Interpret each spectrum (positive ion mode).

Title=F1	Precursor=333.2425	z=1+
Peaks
62.9847 , 4.1
81.0701 , 7.9 (C6H9+)
93.0700 , 7.1 (C7H9+)
105.0707 , 5.5 (C8H9+)
107.0858 , 24.0 (C8H11+)
119.0862 , 7.3 (C9H11+)
121.1010 , 10.3 (C9H13+)
135.1165 , 6.1 (C10H15+)
147.1172 , 6.6 (C11H15+)
149.1331 , 8.2 (C11H17+)
173.0608 , 5.9
173.1325 , 6.7 (C13H17+)
185.1318 , 6.6 (C14H17+)
241.1595 , 5.4
269.2269 , 6.3 (C20H29+ (loss of CH2O2 + H2O))
279.2117 , 5.4 (C21H27+ (loss of 3 H2O))
315.2346 , 10.4
333.2426 , 100.0 (precursor)
Annotation: Likely formula C21H32O3 ([M+H]+, ion C21H33O3+). Class: Steroids and steroid derivatives. Eluted at 3.5 min.
Chance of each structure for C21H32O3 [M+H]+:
  Alfaxalone, CC(=O)C1CCC2C3CCC4CC(O)CCC4(C)C3C(=O)CC12C, p=30%
  oxymetholone, CC12CC(=CO)C(=O)CC1CCC1C2CCC2(C)C1CCC2(C)O, p=26%
  5beta-dihydrodeoxycorticosterone, CC12CCC(=O)CC1CCC1C2CCC2(C)C(C(=O)CO)CCC12, p=15%
  CCC1C(=O)CC2C3CCC4CC(O)C(=O)CC4(C)C3CCC12C, p=3%
  CC12CC(=O)C3C(CCC4CCCCC43C)C1CCC2C(=O)CO, p=3%
  not listed, p=23%

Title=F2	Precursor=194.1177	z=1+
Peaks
58.0655 , 20.3 (C3H8N+)
71.9521 , 24.1
89.9626 , 1.4
107.0490 , 2.3
111.9682 , 8.1
112.9669 , 1.6
112.9782 , 10.0
129.9790 , 5.4
130.9889 , 11.7
135.0440 , 61.2 (C8H7O2+ (loss of C3H9N))
136.0474 , 2.2
148.9768 , 1.4
194.1175 , 100.0 (precursor)
Annotation: Likely formula C11H16NO2 ([M]+, ion C11H16NO2+). Eluted at 3.5 min.
Chance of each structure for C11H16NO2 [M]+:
  (4-carboxyphenyl)methyl-trimethylazanium, C[N+](C)(C)Cc1ccc(C(=O)O)cc1, p=48%
  (3-carboxyphenyl)methyl-trimethylazanium, C[N+](C)(C)Cc1cccc(C(=O)O)c1, p=3%
  not listed, p=49%

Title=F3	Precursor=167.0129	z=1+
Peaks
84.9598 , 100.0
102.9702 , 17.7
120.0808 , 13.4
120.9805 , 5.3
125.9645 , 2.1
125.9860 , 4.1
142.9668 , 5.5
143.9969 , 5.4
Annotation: Reads as calcium adduct ion (CaC5H7N2O2+). Eluted at 3.6 min.

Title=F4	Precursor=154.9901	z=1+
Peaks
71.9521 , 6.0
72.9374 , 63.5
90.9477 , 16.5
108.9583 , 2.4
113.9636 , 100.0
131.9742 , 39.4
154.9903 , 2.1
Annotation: Likely inorganic or metal-containing ion. Eluted at 3.7 min.

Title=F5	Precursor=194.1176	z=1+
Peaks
58.0656 , 17.9 (C3H8N+)
71.9522 , 26.9
107.0490 , 4.4 (C7H7O+ (loss of C4H9NO))
111.9686 , 11.8
112.9783 , 6.8
129.9789 , 2.6
130.9888 , 10.4
135.0440 , 62.5 (C8H7O2+ (loss of C3H9N))
136.0475 , 3.9
171.0329 , 2.4
189.0435 , 2.4
194.1174 , 100.0 (precursor)
Annotation: Likely formula C11H16NO2 ([M]+, ion C11H16NO2+). Eluted at 3.7 min.
Chance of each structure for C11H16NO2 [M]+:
  (4-carboxyphenyl)methyl-trimethylazanium, C[N+](C)(C)Cc1ccc(C(=O)O)cc1, p=48%
  (3-carboxyphenyl)methyl-trimethylazanium, C[N+](C)(C)Cc1cccc(C(=O)O)c1, p=3%
  not listed, p=49%

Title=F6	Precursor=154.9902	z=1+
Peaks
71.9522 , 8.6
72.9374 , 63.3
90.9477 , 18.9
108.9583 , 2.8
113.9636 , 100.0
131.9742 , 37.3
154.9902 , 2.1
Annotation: Likely inorganic or metal-containing ion. Eluted at 3.9 min.

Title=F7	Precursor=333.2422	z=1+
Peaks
56.9652 , 6.1
107.0856 , 8.8 (C8H11+)
121.1011 , 6.4 (C9H13+)
135.1166 , 6.1 (C10H15+)
145.1014 , 6.6 (C11H13+)
147.1169 , 8.5 (C11H15+)
159.1170 , 6.0 (C12H15+)
169.0284 , 12.1
187.0387 , 14.7
189.1272 , 4.6 (C13H17O+)
239.1066 , 4.9
257.1175 , 9.4
267.2104 , 5.6 (C20H27+ (loss of CH6O3))
279.2112 , 4.3 (C21H27+ (loss of 3 H2O))
285.2215 , 5.3 (C20H29O+ (loss of CH4O2))
297.2216 , 6.1 (C21H29O+ (loss of 2 H2O))
315.2315 , 6.9 (C21H31O2+ (loss of H2O))
333.2421 , 100.0 (precursor)
Annotation: Composition C21H33O3+; not identified further. Eluted at 4.0 min.

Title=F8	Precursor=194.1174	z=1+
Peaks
58.0656 , 22.4 (C3H8N+)
70.9422 , 1.9
71.9521 , 37.8
107.0493 , 5.1 (C7H7O+ (loss of C4H9NO))
111.9685 , 10.2
112.9668 , 2.3
112.9785 , 12.8
129.9788 , 2.5
130.9891 , 16.8
135.0440 , 74.5 (C8H7O2+ (loss of C3H9N))
148.9769 , 2.1
194.1175 , 100.0 (precursor)
Annotation: Likely formula C11H16NO2 ([M]+, ion C11H16NO2+). Eluted at 4.1 min.
Chance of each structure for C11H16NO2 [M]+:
  (4-carboxyphenyl)methyl-trimethylazanium, C[N+](C)(C)Cc1ccc(C(=O)O)cc1, p=48%
  (3-carboxyphenyl)methyl-trimethylazanium, C[N+](C)(C)Cc1cccc(C(=O)O)c1, p=3%
  not listed, p=49%

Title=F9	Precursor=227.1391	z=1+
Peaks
69.0339 , 4.0 (C4H5O+)
69.0702 , 3.1
71.0858 , 2.5
86.0601 , 7.2 (C4H8NO+)
97.0284 , 18.3 (C5H5O2+)
114.0549 , 7.3 (C5H8NO2+)
129.0659 , 12.3 (C5H9N2O2+ (loss of C6H10O))
132.0655 , 2.5
139.1116 , 3.8
157.0608 , 100.0 (C6H9N2O3+ (loss of C5H10))
158.0643 , 3.0
227.1398 , 6.8 (precursor)
Annotation: Likely pentobarbital, CCCC(C)C1(CC)C(=O)NC(=O)NC1=O (C11H18N2O3, [M+H]+). Class: Diazines. Eluted at 4.2 min.
Chance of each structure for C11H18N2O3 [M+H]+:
  pentobarbital, CCCC(C)C1(CC)C(=O)NC(=O)NC1=O, p=83%
  5-ethyl-5-pentan-3-yl-1,3-diazinane-2,4,6-trione, CCC(CC)C1(CC)C(=O)NC(=O)NC1=O, p=4%
  Amobarbital, CCC1(CCC(C)C)C(=O)N=C(O)NC1=O, p=3%
  not listed, p=10%

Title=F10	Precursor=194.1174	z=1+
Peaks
58.0656 , 17.7 (C3H8N+)
70.9420 , 1.7
71.9521 , 39.1
95.0855 , 1.3
107.0492 , 2.3
111.9682 , 15.9
112.9669 , 2.1
112.9781 , 13.9
129.9788 , 5.8
130.9891 , 14.2
133.1011 , 1.5
135.0440 , 65.7 (C8H7O2+ (loss of C3H9N))
135.1167 , 1.8
136.0480 , 1.5
148.9771 , 2.5
194.1174 , 100.0 (precursor)
Annotation: Likely formula C11H16NO2 ([M]+, ion C11H16NO2+). Eluted at 4.3 min.
Chance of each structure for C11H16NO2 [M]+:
  (4-carboxyphenyl)methyl-trimethylazanium, C[N+](C)(C)Cc1ccc(C(=O)O)cc1, p=48%
  (3-carboxyphenyl)methyl-trimethylazanium, C[N+](C)(C)Cc1cccc(C(=O)O)c1, p=3%
  not listed, p=49%

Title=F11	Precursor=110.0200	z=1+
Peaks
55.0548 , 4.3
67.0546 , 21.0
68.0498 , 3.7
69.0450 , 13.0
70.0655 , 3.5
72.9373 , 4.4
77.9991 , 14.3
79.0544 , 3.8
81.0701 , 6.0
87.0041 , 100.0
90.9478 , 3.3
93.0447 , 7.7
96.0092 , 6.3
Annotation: Unknown. Eluted at 4.3 min.

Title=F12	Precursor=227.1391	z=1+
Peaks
69.0338 , 5.6 (C4H5O+)
69.0702 , 4.0 (C5H9+)
86.0600 , 5.6 (C4H8NO+)
97.0284 , 16.0 (C5H5O2+)
114.0550 , 7.1 (C5H8NO2+)
129.0660 , 11.7 (C5H9N2O2+ (loss of C6H10O))
139.1117 , 9.3 (C9H15O+ (loss of C2H4N2O2))
157.0608 , 100.0 (C6H9N2O3+ (loss of C5H10))
227.1396 , 8.8 (precursor)
Annotation: Likely pentobarbital, CCCC(C)C1(CC)C(=O)NC(=O)NC1=O (C11H18N2O3, [M+H]+). Class: Diazines. Eluted at 4.3 min.
Chance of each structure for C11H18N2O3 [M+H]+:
  pentobarbital, CCCC(C)C1(CC)C(=O)NC(=O)NC1=O, p=83%
  5-ethyl-5-pentan-3-yl-1,3-diazinane-2,4,6-trione, CCC(CC)C1(CC)C(=O)NC(=O)NC1=O, p=4%
  Amobarbital, CCC1(CCC(C)C)C(=O)N=C(O)NC1=O, p=3%
  not listed, p=10%

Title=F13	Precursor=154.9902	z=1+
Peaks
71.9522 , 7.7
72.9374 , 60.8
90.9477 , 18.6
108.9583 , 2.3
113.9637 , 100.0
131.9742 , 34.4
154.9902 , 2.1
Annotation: Likely inorganic or metal-containing ion. Eluted at 4.4 min.

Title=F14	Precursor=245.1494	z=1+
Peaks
61.0400 , 85.6
69.0702 , 23.3 (C5H9+)
86.0966 , 23.2 (C5H12N+)
111.1168 , 47.7 (C8H15+)
139.1114 , 100.0 (C9H15O+)
153.9159 , 12.6
156.1374 , 12.8 (C9H18NO+ (loss of C2H3NO3))
157.0601 , 12.7 (C6H9N2O3+ (loss of C5H12O))
176.9563 , 11.9
193.8190 , 10.7
227.1404 , 19.4
Annotation: Tentatively 2-(carbamoylcarbamoyl)-2-ethyl-3-methylhexanoic acid, CCCC(C)C(CC)(C(=O)O)C(=O)NC(N)=O (C11H20N2O4, [M+H]+). Class: Carboxylic acids and derivatives. Eluted at 4.4 min.
Chance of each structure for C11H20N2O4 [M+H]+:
  2-(carbamoylcarbamoyl)-2-ethyl-3-methylhexanoic acid, CCCC(C)C(CC)(C(=O)O)C(=O)NC(N)=O, p=63%
  not listed, p=37%

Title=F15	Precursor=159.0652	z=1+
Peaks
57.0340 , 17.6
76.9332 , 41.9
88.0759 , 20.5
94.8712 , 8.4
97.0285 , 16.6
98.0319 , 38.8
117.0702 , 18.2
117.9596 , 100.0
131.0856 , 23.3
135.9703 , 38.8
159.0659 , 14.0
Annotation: Likely inorganic or metal-containing ion. This scan alone may not settle the call. Eluted at 4.5 min.

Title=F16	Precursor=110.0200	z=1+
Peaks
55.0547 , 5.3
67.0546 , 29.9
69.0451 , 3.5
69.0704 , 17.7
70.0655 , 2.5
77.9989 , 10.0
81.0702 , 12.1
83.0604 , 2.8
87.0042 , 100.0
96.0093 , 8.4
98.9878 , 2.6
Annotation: No confident match or formula. Eluted at 4.5 min.

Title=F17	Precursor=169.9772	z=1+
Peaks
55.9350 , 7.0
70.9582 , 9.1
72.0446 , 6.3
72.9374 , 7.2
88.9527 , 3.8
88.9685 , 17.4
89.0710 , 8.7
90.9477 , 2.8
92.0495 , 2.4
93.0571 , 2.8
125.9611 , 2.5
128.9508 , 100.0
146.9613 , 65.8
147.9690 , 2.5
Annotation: Likely inorganic or metal-containing ion. Eluted at 4.6 min.

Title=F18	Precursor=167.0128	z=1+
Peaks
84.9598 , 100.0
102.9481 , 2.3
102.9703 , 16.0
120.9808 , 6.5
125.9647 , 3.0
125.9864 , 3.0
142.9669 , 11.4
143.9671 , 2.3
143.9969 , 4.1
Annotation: Likely inorganic or metal-containing ion. Eluted at 4.6 min.

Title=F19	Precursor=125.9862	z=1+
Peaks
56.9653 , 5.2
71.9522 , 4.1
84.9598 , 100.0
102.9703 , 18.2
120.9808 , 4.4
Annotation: Reads as calcium adduct ion (CaC3H4NO2+). Eluted at 4.6 min.

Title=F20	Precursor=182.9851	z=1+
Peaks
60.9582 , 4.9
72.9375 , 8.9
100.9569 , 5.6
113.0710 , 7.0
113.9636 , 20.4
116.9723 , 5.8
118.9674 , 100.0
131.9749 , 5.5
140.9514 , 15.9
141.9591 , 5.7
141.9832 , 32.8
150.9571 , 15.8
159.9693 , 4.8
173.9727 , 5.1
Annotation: Likely inorganic or metal-containing ion. Eluted at 4.6 min.

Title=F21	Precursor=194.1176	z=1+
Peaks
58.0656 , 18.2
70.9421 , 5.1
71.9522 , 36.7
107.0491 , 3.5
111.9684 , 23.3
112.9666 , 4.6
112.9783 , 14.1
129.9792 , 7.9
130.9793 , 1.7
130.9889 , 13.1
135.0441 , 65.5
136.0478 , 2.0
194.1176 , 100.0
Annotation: Likely formula C11H16NO2 ([M]+, ion C11H16NO2+). Eluted at 4.7 min.

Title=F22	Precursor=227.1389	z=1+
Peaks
69.0704 , 2.2
97.0285 , 14.1 (C5H5O2+)
114.0552 , 4.1 (C5H8NO2+)
129.0662 , 5.5 (C5H9N2O2+ (loss of C6H10O))
132.0658 , 2.6
157.0609 , 100.0 (C6H9N2O3+ (loss of C5H10))
227.1421 , 8.3
Annotation: Likely pentobarbital, CCCC(C)C1(CC)C(=O)NC(=O)NC1=O (C11H18N2O3, [M+H]+). Class: Azolidines. Eluted at 4.7 min.
Chance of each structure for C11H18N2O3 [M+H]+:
  pentobarbital, CCCC(C)C1(CC)C(=O)NC(=O)NC1=O, p=74%
  not listed, p=26%

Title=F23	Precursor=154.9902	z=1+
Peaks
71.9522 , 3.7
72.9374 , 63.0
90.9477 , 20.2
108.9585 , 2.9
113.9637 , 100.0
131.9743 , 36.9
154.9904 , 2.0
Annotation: Likely inorganic or metal-containing ion. Eluted at 4.7 min.

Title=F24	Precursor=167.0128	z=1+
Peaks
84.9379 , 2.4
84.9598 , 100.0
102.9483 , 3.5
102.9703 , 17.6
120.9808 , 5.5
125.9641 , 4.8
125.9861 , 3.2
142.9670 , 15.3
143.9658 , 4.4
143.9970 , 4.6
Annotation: Likely inorganic or metal-containing ion. Eluted at 4.8 min.

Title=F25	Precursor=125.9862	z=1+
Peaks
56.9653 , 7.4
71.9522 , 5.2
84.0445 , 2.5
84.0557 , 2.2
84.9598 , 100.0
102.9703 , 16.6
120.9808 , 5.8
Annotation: Reads as calcium adduct ion (CaC3H4NO2+). Eluted at 4.8 min.

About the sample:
Source: Rattus norvegicus
Instrument: Q Exactive
Preparation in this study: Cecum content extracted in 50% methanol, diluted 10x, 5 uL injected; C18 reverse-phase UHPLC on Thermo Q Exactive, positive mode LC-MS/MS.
Setting: site NY
Extract: 50% MeOH
Method: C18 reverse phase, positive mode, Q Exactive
Material: cecum
Data set: CMI - SEED - Cecum Metabolomics
Tags: rat, cecum, SEED, CMI
